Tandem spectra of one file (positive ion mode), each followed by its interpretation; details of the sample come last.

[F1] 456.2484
456.2507 (347, precursor), 332.1693 (128), 331.1654 (999, C18H23N2O4+ loss of C7H11NO), 257.1288 (113, C15H17N2O2+ loss of C10H17NO3), 210.1124 (174, C11H16NO3+), 180.1019 (321, C10H14NO2+), 166.0861 (155, C9H12NO2+), 126.0914 (234, C7H12NO+), 120.0808 (164, C8H10N+), 86.0965 (296, C5H12N+), 84.0809 (154, C5H10N+), 83.0857 (170, C6H11+), 72.0811 (112, C4H10N+), 70.0654 (175, C4H8N+)
Assignment: Best ion formula, uncertain: C25H34N3O5+. RT = 210 s

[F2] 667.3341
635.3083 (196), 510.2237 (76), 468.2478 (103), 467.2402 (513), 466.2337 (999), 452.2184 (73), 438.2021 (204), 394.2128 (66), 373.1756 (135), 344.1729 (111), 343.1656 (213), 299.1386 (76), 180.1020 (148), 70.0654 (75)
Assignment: Precursor loses CH4O to 635.3083. Low-mass fragments fit 70.0654 C4H8N+. RT = 213 s

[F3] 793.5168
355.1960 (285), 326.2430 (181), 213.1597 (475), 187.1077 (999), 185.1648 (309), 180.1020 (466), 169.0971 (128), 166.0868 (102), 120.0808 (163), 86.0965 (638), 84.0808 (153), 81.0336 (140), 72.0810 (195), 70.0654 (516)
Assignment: Low-mass fragments fit 120.0808 C8H10N+, 86.0965 C5H12N+, 84.0808 C5H10N+, 72.0810 C4H10N+, 70.0654 C4H8N+. Possible markers: 120.0808 (phenylalanine immonium), 86.0965 (leucine or isoleucine immonium), 84.0808 (lysine or pipecolate immonium). RT = 209 s

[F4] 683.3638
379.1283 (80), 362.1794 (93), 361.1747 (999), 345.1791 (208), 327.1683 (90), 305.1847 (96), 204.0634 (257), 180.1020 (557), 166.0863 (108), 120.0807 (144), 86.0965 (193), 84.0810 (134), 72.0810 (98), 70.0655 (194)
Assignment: Low-mass fragments fit 120.0807 C8H10N+, 86.0965 C5H12N+, 84.0810 C5H10N+, 72.0810 C4H10N+, 70.0655 C4H8N+. Possible markers: 86.0965 (leucine or isoleucine immonium), 70.0655 (proline immonium). RT = 203 s

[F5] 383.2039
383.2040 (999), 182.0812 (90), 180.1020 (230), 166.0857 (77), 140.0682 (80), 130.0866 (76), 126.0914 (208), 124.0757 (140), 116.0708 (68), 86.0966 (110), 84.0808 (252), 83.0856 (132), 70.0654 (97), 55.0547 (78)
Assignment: Low-mass fragments fit 130.0866 C6H12NO2+, 116.0708 C5H10NO2+, 86.0966 C5H12N+, 84.0808 C5H10N+, 83.0856 C6H11+, 70.0654 C4H8N+, 55.0547 C4H7+. Possible markers: 86.0966 (leucine or isoleucine immonium), 84.0808 (lysine or pipecolate immonium), 70.0654 (proline immonium). RT = 210 s

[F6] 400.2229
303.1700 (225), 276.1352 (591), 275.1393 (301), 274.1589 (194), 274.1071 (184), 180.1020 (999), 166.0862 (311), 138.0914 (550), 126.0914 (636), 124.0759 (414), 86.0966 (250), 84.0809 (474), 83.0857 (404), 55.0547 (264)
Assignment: Tentative formulas, best first: C22H30N3O4+, score 0.44. Low-mass fragments fit 124.0759 C7H10NO+, 86.0966 C5H12N+, 84.0809 C5H10N+, 83.0857 C6H11+, 55.0547 C4H7+. Possible markers: 86.0966 (leucine or isoleucine immonium), 84.0809 (lysine or pipecolate immonium). RT = 217 s

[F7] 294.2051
294.2057 (882, precursor), 267.1115 (140), 238.1433 (129, C13H20NO3+ loss of C4H8), 232.1698 (173, C15H22NO+ loss of C2H6O2), 220.1335 (333, C13H18NO2+ loss of C4H10O), 180.1016 (105, C10H14NO2+ loss of C7H14O), 177.1269 (206, C12H17O+ loss of C5H11NO2), 169.1056 (191), 168.1021 (999, C9H14NO2+ loss of C8H14O), 150.0912 (146, C9H12NO+ loss of C8H16O2), 126.0914 (260, C7H12NO+ loss of C10H16O2), 108.0808 (370, C7H10N+ loss of C10H18O3), 84.0809 (234, C5H10N+), 83.0856 (144, C6H11+)
Assignment: Best ion formula, uncertain: C17H28NO3+. RT = 211 s

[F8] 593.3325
593.3399 (259, precursor), 468.2569 (120), 344.1913 (186), 344.1765 (170, C22H22N3O+), 343.1911 (702), 342.1814 (277, C19H24N3O3+), 303.1699 (999, C17H23N2O3+), 301.1543 (260, C17H21N2O3+), 180.1020 (681, C10H14NO2+), 166.0864 (143, C9H12NO2+), 120.0808 (217, C8H10N+), 86.0965 (245, C5H12N+), 84.0810 (142, C5H10N+), 70.0655 (115, C4H8N+)
Assignment: Ion C33H45N4O6+, likely [M+H]+ of C33H44N4O6; structure open. Class: Tetrapyrroles and derivatives. RT = 219 s.
Structure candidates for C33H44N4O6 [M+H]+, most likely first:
- Urobilinogen, CCC1=C(C)C(Cc2[nH]c(Cc3[nH]c(CC4NC(=O)C(C)=C4CC)c(C)c3CCC(=O)O)c(CCC(=O)O)c2C)NC1=O, p=0.47
- not listed, p=0.53

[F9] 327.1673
327.1674 (999, precursor), 291.1941 (51), 202.0840 (135, C10H13NNaO2+ loss of C7H11NO), 180.1019 (64, C10H14NO2+ loss of C7H10NNaO), 168.1019 (34, C9H14NO2+ loss of C8H10NNaO), 156.0766 (52), 126.0915 (83, C7H12NO+), 124.0755 (48, C7H10NO+), 86.0965 (75, C5H12N+), 84.0809 (106, C5H10N+), 83.0857 (56, C6H11+), 70.0654 (57, C4H8N+), 59.0496 (70, C3H7O+), 55.0547 (40, C4H7+)
Assignment: Best ion formula, uncertain: C17H24N2NaO3+. Another ion of the same compound would help confirm this. RT = 203 s

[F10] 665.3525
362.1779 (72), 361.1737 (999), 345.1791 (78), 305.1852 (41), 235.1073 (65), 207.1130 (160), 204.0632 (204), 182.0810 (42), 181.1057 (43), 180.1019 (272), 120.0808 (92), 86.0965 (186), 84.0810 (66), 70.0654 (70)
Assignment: Low-mass fragments fit 120.0808 C8H10N+, 86.0965 C5H12N+, 84.0810 C5H10N+, 70.0654 C4H8N+. Possible markers: 86.0965 (leucine or isoleucine immonium). RT = 206 s

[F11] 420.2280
420.2280 (74, precursor), 303.1695 (73, C17H23N2O3+ loss of C8H7N), 295.1435 (171, C18H19N2O2+ loss of C7H11NO), 254.1366 (78), 253.1335 (999, C16H17N2O+ loss of C9H13NO2), 225.1388 (57, C15H17N2+ loss of C10H13NO3), 168.1020 (66, C9H14NO2+), 126.0913 (33), 97.0648 (138, C6H9O+), 69.0702 (38)
Assignment: Ion C25H30N3O3+, likely [M+H]+ of C25H29N3O3; structure open. RT = 218 s

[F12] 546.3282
404.2180 (571, C21H30N3O5+ loss of C7H14N2O), 286.1755 (353, C13H24N3O4+), 229.1549 (501, C11H21N2O3+), 211.1077 (292, C10H15N2O3+), 206.1177 (999, C12H16NO2+), 180.1019 (823, C10H14NO2+), 168.1019 (155, C9H14NO2+), 155.0815 (365, C7H11N2O2+), 127.0866 (290, C6H11N2O+), 126.0915 (195, C7H12NO+), 120.0809 (290, C8H10N+), 86.0965 (645, C5H12N+), 84.0809 (358, C5H10N+), 70.0655 (673, C4H8N+)
Assignment: Best ion formula, uncertain: C28H44N5O6+. RT = 207 s

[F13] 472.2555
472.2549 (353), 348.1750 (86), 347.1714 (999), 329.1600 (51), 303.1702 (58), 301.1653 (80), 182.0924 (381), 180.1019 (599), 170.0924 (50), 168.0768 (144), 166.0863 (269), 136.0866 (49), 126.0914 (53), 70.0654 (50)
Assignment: Unassigned. RT = 210 s

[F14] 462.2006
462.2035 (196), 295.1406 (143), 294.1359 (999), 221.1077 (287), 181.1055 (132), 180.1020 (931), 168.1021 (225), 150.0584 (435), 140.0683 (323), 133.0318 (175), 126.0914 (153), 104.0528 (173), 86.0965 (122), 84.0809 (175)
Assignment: Low-mass fragments fit 86.0965 C5H12N+, 84.0809 C5H10N+. Possible markers: 84.0809 (lysine or pipecolate immonium). RT = 207 s

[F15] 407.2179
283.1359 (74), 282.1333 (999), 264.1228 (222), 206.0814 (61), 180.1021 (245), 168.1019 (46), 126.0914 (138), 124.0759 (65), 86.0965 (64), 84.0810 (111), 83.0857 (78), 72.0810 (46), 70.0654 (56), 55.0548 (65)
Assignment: Tentative formulas, best first: C21H31N2O6+, score 0.20. Low-mass fragments fit 124.0759 C7H10NO+, 86.0965 C5H12N+, 84.0810 C5H10N+, 83.0857 C6H11+, 70.0654 C4H8N+, 55.0548 C4H7+. RT = 219 s

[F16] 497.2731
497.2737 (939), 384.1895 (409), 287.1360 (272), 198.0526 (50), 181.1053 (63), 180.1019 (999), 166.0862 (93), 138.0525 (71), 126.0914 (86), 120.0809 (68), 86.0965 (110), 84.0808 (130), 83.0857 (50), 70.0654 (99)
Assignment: Low-mass fragments fit 120.0809 C8H10N+, 86.0965 C5H12N+, 84.0808 C5H10N+, 70.0654 C4H8N+. RT = 204 s

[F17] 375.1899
375.1893 (370, precursor), 331.1649 (325, C18H23N2O4+ loss of C2H4O), 273.1594 (999, C16H21N2O2+ loss of C4H6O3), 232.0945 (107), 210.1278 (768, C15H16N+ loss of C5H11NO5), 205.0707 (98), 194.1158 (86), 180.1019 (371, C10H14NO2+ loss of C10H13NO3), 178.0838 (167), 144.0809 (182, C10H10N+), 130.0864 (141, C6H12NO2+), 126.0913 (104, C7H12NO+), 84.0809 (422, C5H10N+), 70.0654 (82, C4H8N+)
Assignment: Best ion formula, uncertain: C20H27N2O5+. RT = 202 s

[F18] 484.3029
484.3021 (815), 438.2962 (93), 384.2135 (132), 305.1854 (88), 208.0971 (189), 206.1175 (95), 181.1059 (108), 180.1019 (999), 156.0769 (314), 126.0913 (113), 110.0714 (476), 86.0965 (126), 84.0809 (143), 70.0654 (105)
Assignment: Tentative formulas, best first: C24H42N3O7+, score 0.16. Low-mass fragments fit 86.0965 C5H12N+, 84.0809 C5H10N+, 70.0654 C4H8N+. RT = 203 s

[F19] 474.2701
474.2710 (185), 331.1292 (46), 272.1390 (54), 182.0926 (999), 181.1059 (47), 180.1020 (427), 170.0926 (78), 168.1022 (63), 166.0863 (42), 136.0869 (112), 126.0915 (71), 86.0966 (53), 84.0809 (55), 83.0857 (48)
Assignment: Low-mass fragments fit 126.0915 C7H12NO+, 86.0966 C5H12N+, 84.0809 C5H10N+. RT = 218 s

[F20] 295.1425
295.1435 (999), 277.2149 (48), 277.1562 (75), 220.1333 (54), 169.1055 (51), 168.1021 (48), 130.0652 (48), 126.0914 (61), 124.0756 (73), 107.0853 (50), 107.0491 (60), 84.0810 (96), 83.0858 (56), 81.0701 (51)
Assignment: Low-mass fragments fit 130.0652 C9H8N+, 107.0853 C8H11+, 84.0810 C5H10N+, 83.0858 C6H11+, 81.0701 C6H9+. Possible markers: 130.0652 (indole methylene), 84.0810 (lysine or pipecolate immonium). RT = 216 s

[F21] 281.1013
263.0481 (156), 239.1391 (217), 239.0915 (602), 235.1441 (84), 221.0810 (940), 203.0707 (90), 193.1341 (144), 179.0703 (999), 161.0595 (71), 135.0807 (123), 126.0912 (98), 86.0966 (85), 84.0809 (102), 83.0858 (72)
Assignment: Precursor loses C2H2O to 239.0915, C2H4O2 to 221.0810. Low-mass fragments fit 135.0807 C9H11O+, 86.0966 C5H12N+, 84.0809 C5H10N+, 83.0858 C6H11+. RT = 218 s

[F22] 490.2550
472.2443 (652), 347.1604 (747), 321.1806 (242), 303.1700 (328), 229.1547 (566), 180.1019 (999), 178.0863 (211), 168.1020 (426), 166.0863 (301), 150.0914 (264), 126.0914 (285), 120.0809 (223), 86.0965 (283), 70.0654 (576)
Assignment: Tentative formulas, best first: C25H36N3O7+, score 0.41. Precursor loses H2O to 472.2443. Low-mass fragments fit 120.0809 C8H10N+, 86.0965 C5H12N+, 70.0654 C4H8N+. Possible markers: 120.0809 (phenylalanine immonium), 86.0965 (leucine or isoleucine immonium), 70.0654 (proline immonium). RT = 217 s

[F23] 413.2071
290.1370 (101, C16H20NO4+ loss of C7H9NO), 288.1221 (60, C16H18NO4+ loss of C7H11NO), 272.1279 (512, C16H18NO3+ loss of C7H11NO2), 184.0968 (53, C9H14NO3+), 182.0813 (537, C9H12NO3+), 180.1020 (117, C10H14NO2+), 166.0863 (174, C9H12NO2+), 164.0707 (999, C9H10NO2+), 138.0912 (73, C8H12NO+), 136.0757 (80, C8H10NO+), 126.0914 (149, C7H12NO+), 124.0757 (843, C7H10NO+), 107.0491 (266, C7H7O+), 84.0809 (68, C5H10N+)
Assignment: Ion C23H29N2O5+, likely [M+H]+ of C23H28N2O5; structure open. RT = 212 s

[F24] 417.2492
293.1487 (373, C15H21N2O4+ loss of C7H12N2), 272.1754 (999, C16H22N3O+ loss of C6H11NO3), 255.1490 (449, C16H19N2O+ loss of C6H14N2O3), 238.0386 (348), 206.1176 (269, C12H16NO2+), 187.0866 (332, C11H11N2O+), 180.1019 (785, C10H14NO2+), 170.0601 (297, C11H8NO+), 159.0917 (605, C10H11N2+), 130.0651 (257, C9H8N+), 126.0913 (226, C7H12NO+), 86.0965 (574, C5H12N+), 84.0809 (309, C5H10N+), 72.0810 (247, C4H10N+)
Assignment: Best ion formula, uncertain: C22H33N4O4+. RT = 200 s.
Structure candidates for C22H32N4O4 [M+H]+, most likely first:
- CCC(C)C(NC(=O)C(N)Cc1c[nH]c2ccccc12)C(=O)NC(C(=O)O)C(C)C, p=0.06
- CC(C)CC(NC(=O)C(N)Cc1c[nH]c2ccccc12)C(=O)NC(C(=O)O)C(C)C, p=0.04
- CC(C)CC(N)C(=O)NC(Cc1c[nH]c2ccccc12)C(=O)NC(C(=O)O)C(C)C, p=0.04
- not listed, p=0.86

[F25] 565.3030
565.3019 (261, precursor), 440.2180 (117, C24H30N3O5+ loss of C7H11NO), 397.2372 (61), 273.1551 (98), 272.1515 (999, C16H20N2O2+•), 271.1439 (500, C16H19N2O2+), 262.0854 (107, C17H12NO2+), 180.1020 (241, C10H14NO2+), 143.1179 (52, C7H15N2O+), 126.0913 (52, C7H12NO+), 120.0809 (63, C8H10N+), 86.0965 (69, C5H12N+), 84.0808 (51, C5H10N+), 70.0654 (39)
Assignment: Best ion formula, uncertain: C31H41N4O6+. RT = 213 s

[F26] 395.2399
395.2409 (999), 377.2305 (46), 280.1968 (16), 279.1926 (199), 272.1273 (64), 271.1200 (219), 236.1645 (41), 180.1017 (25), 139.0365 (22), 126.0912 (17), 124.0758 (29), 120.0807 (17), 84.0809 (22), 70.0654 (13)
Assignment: Precursor loses H2O to 377.2305. Low-mass fragments fit 120.0807 C8H10N+, 84.0809 C5H10N+, 70.0654 C4H8N+. RT = 212 s

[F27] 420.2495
420.2495 (144, precursor), 359.2332 (146, C21H31N2O3+ loss of CH3NO2), 295.1657 (56, C15H23N2O4+ loss of C7H11NO), 293.1855 (151, C16H25N2O3+ loss of C6H9NO2), 251.1750 (52, C14H23N2O2+ loss of C8H11NO3), 235.1522 (73), 234.1489 (999, C14H20NO2+ loss of C8H14N2O3), 216.1385 (86, C14H18NO+), 174.1278 (316, C12H16N+), 168.1020 (285, C9H14NO2+), 128.0706 (286, C6H10NO2+), 126.0913 (88, C7H12NO+), 84.0809 (84, C5H10N+), 83.0856 (54, C6H11+)
Assignment: Best ion formula, uncertain: C22H34N3O5+. RT = 214 s

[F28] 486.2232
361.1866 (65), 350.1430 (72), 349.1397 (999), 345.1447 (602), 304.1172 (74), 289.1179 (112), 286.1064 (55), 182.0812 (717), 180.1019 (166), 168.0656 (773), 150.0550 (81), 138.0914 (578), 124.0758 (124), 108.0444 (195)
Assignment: Tentative formulas, best first: C23H37NO8P+, score 0.37; C25H32N3O7+, score 0.12. RT = 216 s

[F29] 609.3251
609.3286 (148, precursor), 485.2523 (54, C28H37O7+ loss of C5H8N4), 468.2492 (197, C26H34N3O5+ loss of C7H11NO2), 345.1768 (124), 344.1729 (999, C19H24N2O4+•), 343.1655 (423, C19H23N2O4+), 305.1854 (334, C17H25N2O3+), 285.1593 (68, C17H21N2O2+), 245.1646 (83, C15H21N2O+), 180.1019 (511, C10H14NO2+), 166.0863 (161, C9H12NO2+), 138.0914 (56, C8H12NO+), 124.0756 (56, C7H10NO+), 89.0598 (77)
Assignment: Best ion formula, uncertain: C33H45N4O7+. Class: Tetrapyrroles and derivatives. RT = 206 s

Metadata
Organism: Homo sapiens
Instrument: Q Exactive
Preparation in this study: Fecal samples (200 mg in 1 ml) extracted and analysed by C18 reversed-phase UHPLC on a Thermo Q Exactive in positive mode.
This injection: material: stool; treatment: stored dry (no buffer); method: C18 RP UHPLC positive, Q Exactive
Study: Neurogerm Core buffer-stored samples.
